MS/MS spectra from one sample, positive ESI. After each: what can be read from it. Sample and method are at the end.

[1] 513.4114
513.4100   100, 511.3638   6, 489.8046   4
Composition C28H58NaO6+; not identified further. Another ion of the same compound would help confirm this. Retention 614 s.

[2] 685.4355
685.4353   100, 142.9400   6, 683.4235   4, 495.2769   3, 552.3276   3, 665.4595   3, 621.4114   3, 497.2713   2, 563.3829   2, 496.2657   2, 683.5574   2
Ion formula probably C42H63NaO4P+. Another ion of the same compound would help confirm this. Retention 670 s.

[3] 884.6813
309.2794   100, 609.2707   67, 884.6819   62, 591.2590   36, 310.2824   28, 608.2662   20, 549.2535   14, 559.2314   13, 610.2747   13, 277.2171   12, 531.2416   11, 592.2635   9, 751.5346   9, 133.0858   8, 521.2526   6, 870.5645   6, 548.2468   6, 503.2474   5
Ion formula probably C50H94NO11+. This scan alone may not settle the call. Much of the strong signal is not assigned to this ion. Retention 727 s.

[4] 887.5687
591.2609   100 = C35H35N4O5+, 887.5676   89 = C55H75N4O6+ (precursor), 609.2702   37 = C35H37N4O6+, 592.2623   32, 531.2379   24 = C33H31N4O3+, 549.2497   22 = C33H33N4O4+, 559.2332   21 = C34H31N4O4+, 610.2745   15, 608.2620   12 = C35H36N4O6+•, 532.2413   8, 560.2372   8, 550.2517   7, 548.2422   7 = C35H34NO5+, 593.2647   7, 869.5573   5 = C55H73N4O5+, 503.2422   4
Ion formula probably C55H75N4O6+. This scan alone may not settle the call. Confidence 0.78. Retention 659 s.
Structure candidates for C55H74N4O6 [M+H]+, most likely first: Bacteriochlorophyll B, CC=C1c2cc3[nH]c4c(c3C)C(=O)C(C(=O)OC)c4c3nc(cc4[nH]c(cc(n2)C1C)c(C(C)=O)c4C)C(C)C3CCC(=O)OCC=C(C)CCCC(C)CCCC(C)CCCC(C)C, p=0.17; C=Cc1c2[nH]c(c1C)C=C1NC(=C3c4[nH]c(c(C)c4C(=O)C3C(=O)OC)C=c3[nH]c(c(C=O)c3CC)=C2)C(CCC(=O)OCC=C(C)CCCC(C)CCCC(C)CCCC(C)C)C1C, p=0.03; none of these, p=0.80

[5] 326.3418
326.3419   100 = C21H44NO+ (precursor), 256.2636   22 = C16H34NO+, 285.2767   6, 257.2656   6, 286.2837   4, 267.2772   3
[M+H]+ of C21H43NO; probably amylamine-C16:0, CCCCCCCCCCCCCCCC(=O)NCCCCC or a near isomer. Confidence 0.72. Retention 578 s.
Structure candidates for C21H43NO [M+H]+, most likely first: amylamine-C16:0, CCCCCCCCCCCCCCCC(=O)NCCCCC, p=0.18; N-pentan-3-ylhexadecanamide, CCCCCCCCCCCCCCCC(=O)NC(CC)CC, p=0.04; none of these, p=0.78

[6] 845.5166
845.5153   100 = C49H74NaO10+ (precursor), 543.2923   54, 544.2974   13, 359.2576   9, 545.3022   8, 201.1313   8, 208.1333   7, 360.2593   7, 117.0947   7, 131.0852   7 = C10H11+, 349.2304   7, 549.3542   6, 301.2150   5, 587.4624   5, 173.1307   5, 172.1055   5, 651.4312   4, 268.1133   4
Ion formula probably C49H74NaO10+. This scan alone may not settle the call. Confidence 0.80. Retention 621 s.

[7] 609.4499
609.4506   100 = C39H61O5+ (precursor), 333.2436   41 = C21H33O3+, 335.2530   21, 257.1901   16 = C18H25O+, 133.1020   15 = C10H13+, 159.1162   15 = C12H15+, 135.1174   14 = C10H15+, 241.1949   13 = C18H25+, 131.0875   12, 175.1493   12, 145.1028   12, 309.2426   11 = C19H33O3+, 105.0732   11, 592.4413   10, 161.1336   10, 147.1215   9, 183.1172   9 = C14H15+, 163.1476   9 = C12H19+
Ion formula probably C39H61O5+. Retention 590 s.

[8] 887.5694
591.2610   100 = C35H35N4O5+, 887.5688   82 = C55H75N4O6+ (precursor), 609.2711   46 = C35H37N4O6+, 531.2404   33 = C33H31N4O3+, 592.2631   28, 559.2339   26 = C34H31N4O4+, 608.2625   19 = C35H36N4O6+•, 549.2491   16 = C33H33N4O4+, 610.2736   14, 532.2431   11, 550.2525   9, 593.2657   9, 548.2418   7 = C35H34NO5+, 560.2353   7, 515.2451   5, 869.5594   5 = C55H73N4O5+, 503.2452   4, 607.2563   4 = C35H35N4O6+
Ion formula probably C55H75N4O6+. Likely class: Tetrapyrroles and derivatives. This scan alone may not settle the call. Confidence 0.78. Retention 658 s.
Structure candidates for C55H74N4O6 [M+H]+, most likely first: Bacteriochlorophyll B, CC=C1c2cc3[nH]c4c(c3C)C(=O)C(C(=O)OC)c4c3nc(cc4[nH]c(cc(n2)C1C)c(C(C)=O)c4C)C(C)C3CCC(=O)OCC=C(C)CCCC(C)CCCC(C)CCCC(C)C, p=0.17; C=Cc1c2[nH]c(c1C)C=C1NC(=C3c4[nH]c(c(C)c4C(=O)C3C(=O)OC)C=c3[nH]c(c(C=O)c3CC)=C2)C(CCC(=O)OCC=C(C)CCCC(C)CCCC(C)CCCC(C)C)C1C, p=0.03; none of these, p=0.80

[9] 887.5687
591.2610   100 = C35H35N4O5+, 887.5677   75 = C55H75N4O6+ (precursor), 609.2702   40 = C35H37N4O6+, 592.2635   37, 531.2391   27 = C33H31N4O3+, 549.2498   20 = C33H33N4O4+, 610.2730   20, 559.2330   16 = C34H31N4O4+, 608.2614   15 = C35H36N4O6+•, 532.2421   10, 548.2394   9 = C35H34NO5+, 560.2355   9, 593.2652   7, 550.2542   6, 503.2448   5, 536.2438   5 = C34H34NO5+, 515.2432   4, 869.5552   4 = C55H73N4O5+
Ion formula probably C55H75N4O6+. This scan alone may not settle the call. Confidence 0.77. Retention 655 s.
Structure candidates for C55H74N4O6 [M+H]+, most likely first: Bacteriochlorophyll B, CC=C1c2cc3[nH]c4c(c3C)C(=O)C(C(=O)OC)c4c3nc(cc4[nH]c(cc(n2)C1C)c(C(C)=O)c4C)C(C)C3CCC(=O)OCC=C(C)CCCC(C)CCCC(C)CCCC(C)C, p=0.17; C=Cc1c2[nH]c(c1C)C=C1NC(=C3c4[nH]c(c(C)c4C(=O)C3C(=O)OC)C=c3[nH]c(c(C=O)c3CC)=C2)C(CCC(=O)OCC=C(C)CCCC(C)CCCC(C)CCCC(C)C)C1C, p=0.03; none of these, p=0.80

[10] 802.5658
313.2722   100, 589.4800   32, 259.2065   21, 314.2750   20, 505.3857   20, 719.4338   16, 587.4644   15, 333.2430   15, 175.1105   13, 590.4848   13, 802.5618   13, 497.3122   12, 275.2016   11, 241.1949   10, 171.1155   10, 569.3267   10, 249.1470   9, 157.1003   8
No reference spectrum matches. No formula scored well. Retention 603 s.

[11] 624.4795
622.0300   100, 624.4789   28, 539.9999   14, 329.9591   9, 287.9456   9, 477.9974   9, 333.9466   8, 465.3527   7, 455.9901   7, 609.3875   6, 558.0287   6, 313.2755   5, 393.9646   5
Composition C34H67NNaO7+; not identified further. Another ion of the same compound would help confirm this. Much of the strong signal is not assigned to this ion. Retention 605 s.

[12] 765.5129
313.2750   100 = C19H37O3+, 585.4495   21 = C37H61O5+, 763.4970   16, 545.4166   15 = C34H57O5+, 314.2764   14, 347.2219   12 = C21H31O4+, 273.1833   12 = C18H25O2+, 765.5087   11 = C43H73O11+ (precursor), 117.0703   10 = C9H9+, 157.0978   9, 161.1328   9 = C12H17+, 603.4662   9, 307.1938   9, 175.1142   8, 546.4211   7, 748.5107   7, 586.4544   7, 131.0842   6
Ion formula probably C43H73O11+. Confidence 0.79. Retention 576 s.

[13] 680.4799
663.4534   100 = C42H64O4P+, 495.2665   56 = C30H40O4P+, 664.4579   48, 496.2678   32, 551.3303   31 = C34H48O4P+, 439.2011   28 = C26H32O4P+, 440.2053   16, 607.3910   16 = C38H56O4P+, 665.4623   12, 383.1411   11 = C22H24O4P+, 608.3940   11, 497.2733   8, 552.3284   6
Likely Tris(2,4-di-tert-butylphenyl)phosphate, CC(C)(C)c1ccc(OP(=O)(Oc2ccc(C(C)(C)C)cc2C(C)(C)C)Oc2ccc(C(C)(C)C)cc2C(C)(C)C)c(C(C)(C)C)c1 (C42H63O4P, [M+NH4]+). Confidence 0.79. Retention 674 s.
Structure candidates for C42H63O4P [M+NH4]+, most likely first: Tris(2,4-di-tert-butylphenyl)phosphate, CC(C)(C)c1ccc(OP(=O)(Oc2ccc(C(C)(C)C)cc2C(C)(C)C)Oc2ccc(C(C)(C)C)cc2C(C)(C)C)c(C(C)(C)C)c1, p=0.79; none of these, p=0.21

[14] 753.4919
753.4918   100 = C38H74O12P+ (precursor), 313.2739   5 = C19H37O3+, 709.5008   4 = C37H74O10P+, 314.2761   3, 589.4829   3 = C37H65O5+, 259.2046   2 = C18H27O+, 710.5038   2, 147.1179   2, 590.4824   1 = C37H67O3P+•, 175.1481   1 = C13H19+, 241.1962   1 = C18H25+, 333.2396   1, 91.0558   1, 260.2097   1, 161.1322   1 = C12H17+, 117.0723   1, 711.5145   1, 257.2478   1 = C16H33O2+
A weak lead: PI O-29:1, C38H73O12P, [M+H]+. This scan alone may not settle the call. Confidence 0.66. Retention 618 s.

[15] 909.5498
909.5499   100 = C55H74N4NaO6+ (precursor), 631.2507   92, 537.2271   69, 581.2180   48 = C34H30N4NaO4+, 555.2372   43, 632.2555   31, 587.2617   30, 538.2295   26, 613.2406   22 = C35H34N4NaO5+, 556.2413   19, 614.2402   15 = C36H35N2NaO6+•, 582.2162   15 = C35H31N2NaO5+•, 511.2476   14, 588.2645   12, 557.2466   11 = C36H33N2O4+, 599.2278   10 = C34H32N4NaO5+, 633.2424   9, 447.2934   9
Ion formula probably C55H74N4NaO6+. Confidence 0.58. Retention 653 s.

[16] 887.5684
887.5679   100 = C55H75N4O6+ (precursor), 609.2690   81 = C35H37N4O6+, 309.2782   71 = C20H37O2+, 610.2730   41, 591.2581   39 = C35H35N4O5+, 549.2513   35 = C33H33N4O4+, 884.6772   28, 608.2627   25 = C35H36N4O6+•, 310.2818   23, 531.2383   19 = C33H31N4O3+, 751.5331   18, 592.2582   18 = C36H36N2O6+•, 885.6780   17, 559.2327   16 = C34H31N4O4+, 550.2507   14, 611.2748   12, 532.2407   10 = C30H34N3O6+, 548.2395   10 = C35H34NO5+
Ion formula probably C55H75N4O6+. Confidence 0.57. Retention 728 s.
Structure candidates for C55H74N4O6 [M+H]+, most likely first: Bacteriochlorophyll B, CC=C1c2cc3[nH]c4c(c3C)C(=O)C(C(=O)OC)c4c3nc(cc4[nH]c(cc(n2)C1C)c(C(C)=O)c4C)C(C)C3CCC(=O)OCC=C(C)CCCC(C)CCCC(C)CCCC(C)C, p=0.15; C=Cc1c(=CO)c2cc3nc(c4c5nc(cc6[nH]c(cc1[nH]2)c(C)c6CC)=C(C)C5=C(O)C4C(=O)OC)C(CCC(=O)OCC=C(C)CCCC(C)CCCC(C)CCCC(C)C)C3C, p=0.04; C=Cc1c2[nH]c(c1C)C=C1NC(=C3c4[nH]c(c(C)c4C(=O)C3C(=O)OC)C=c3[nH]c(c(C=O)c3CC)=C2)C(CCC(=O)OCC=C(C)CCCC(C)CCCC(C)CCCC(C)C)C1C, p=0.04; none of these, p=0.77

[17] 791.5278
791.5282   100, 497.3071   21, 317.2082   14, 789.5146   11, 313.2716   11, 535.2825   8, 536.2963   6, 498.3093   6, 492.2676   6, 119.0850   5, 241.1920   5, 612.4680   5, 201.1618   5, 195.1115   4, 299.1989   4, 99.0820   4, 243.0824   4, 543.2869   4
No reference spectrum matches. No formula scored well. Fragments with one fitting formula: 119.0850 C9H11+. Retention 605 s.

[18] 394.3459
394.3460   100 = C28H44N+ (precursor), 134.0954   26 = C9H12N+, 322.2510   17 = C23H32N+, 323.2542   8, 254.0947   7, 135.0983   3
Tentatively DODPA, CC(C)(C)CC(C)(C)c1ccc(Nc2ccc(C(C)(C)CC(C)(C)C)cc2)cc1 (C28H43N, [M+H]+). Confidence 0.56. Retention 659 s.
Structure candidates for C28H43N [M+H]+, most likely first: DODPA, CC(C)(C)CC(C)(C)c1ccc(Nc2ccc(C(C)(C)CC(C)(C)C)cc2)cc1, p=0.56; CCC(C)(C)C(C)(C)c1ccc(Nc2ccc(C(C)(C)C(C)(C)CC)cc2)cc1, p=0.05; CCCCCC(C)(C)c1ccc(Nc2ccc(C(C)(C)CCCCC)cc2)cc1, p=0.03; none of these, p=0.36

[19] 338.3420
338.3407   100 = C22H44NO+ (precursor), 321.3140   24 = C22H41O+, 303.3033   16 = C22H39+, 322.3170   13, 240.2320   5 = C15H30NO+, 114.0905   5 = C6H12NO+, 121.0998   5, 304.3069   5, 184.1698   4 = C11H22NO+, 98.0695   4, 149.1323   4 = C11H17+, 221.2245   4, 107.0857   4 = C8H11+, 205.1943   3, 135.1160   3 = C10H15+, 268.2623   3 = C17H34NO+, 156.1384   3 = C9H18NO+, 151.1467   3
A weak lead: FA 22:1 amide, C22H43NO, [M+H]+. Confidence 0.58. Retention 603 s.

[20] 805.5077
805.5068   100 = C43H74NaO12+ (precursor), 497.3075   31, 719.4333   27, 720.4363   13, 383.1671   11 = C17H28NaO8+, 569.3285   10, 498.3113   9, 313.2729   8 = C19H37O3+, 787.4963   8 = C43H72NaO11+, 315.1060   7, 759.4658   6 = C41H68NaO11+, 301.0898   6, 638.3976   5, 721.4375   4, 637.3915   4, 373.1093   4, 333.2020   4 = C18H30NaO4+, 185.0423   4 = C6H10NaO5+
C43H74NaO12+; most likely C43H74O12 as [M+Na]+. No structure assigned. This scan alone may not settle the call. Confidence 0.71. Retention 580 s.

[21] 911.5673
911.5685   100 = C49H84O13P+ (precursor), 657.3406   20 = C33H54O11P+, 548.4683   15, 311.2574   14 = C19H35O3+, 658.3448   13 = C33H55O11P+•, 745.4802   12 = C43H70O8P+, 909.5579   10, 746.4791   10, 537.2234   8 = C27H38O9P+, 547.4713   7 = C35H63O4+, 549.4688   6, 750.5206   6 = C43H75O8P+•, 566.4791   6, 313.2647   5, 567.4854   5, 581.2214   5, 237.1610   5 = C11H26O3P+, 496.3026   5 = C27H44O8+•
Ion formula probably C49H84O13P+. This scan alone may not settle the call. Confidence 0.73. Retention 626 s.

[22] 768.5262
285.2430   100 = C17H33O3+, 587.4636   70 = C37H63O5+, 135.1199   67, 313.2783   65 = C22H35N+•, 588.4692   62, 311.2589   59 = C19H35O3+, 243.2097   57 = C18H27+, 766.5164   56, 286.2237   56, 665.4465   56 = C37H63NO9+•, 589.4779   55, 257.1767   53 = C17H23NO+•, 333.2368   47, 766.5531   47, 491.3108   44, 335.2639   42, 607.4009   41 = C31H59O11+, 337.2755   39
Ion formula probably C42H74NO11+. Confidence 0.68. Retention 643 s.

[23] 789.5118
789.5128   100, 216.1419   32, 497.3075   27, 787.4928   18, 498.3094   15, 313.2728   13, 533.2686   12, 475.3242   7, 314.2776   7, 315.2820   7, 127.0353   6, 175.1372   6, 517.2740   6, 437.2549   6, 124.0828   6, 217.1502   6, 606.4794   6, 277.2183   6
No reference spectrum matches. No formula scored well. Retention 579 s.

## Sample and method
Species: Cyanobacteria
Acquired on: maXis
Study design: A library of fractions from cyanobacterial collections was profiled by LC-MS/MS for natural product discovery on plates 32, 33 and 34. Runs are fractions of different collections plus solvent blanks; no experimental groups are compared.
Title: Cyanobacteria Plate 32 33 34
MassIVE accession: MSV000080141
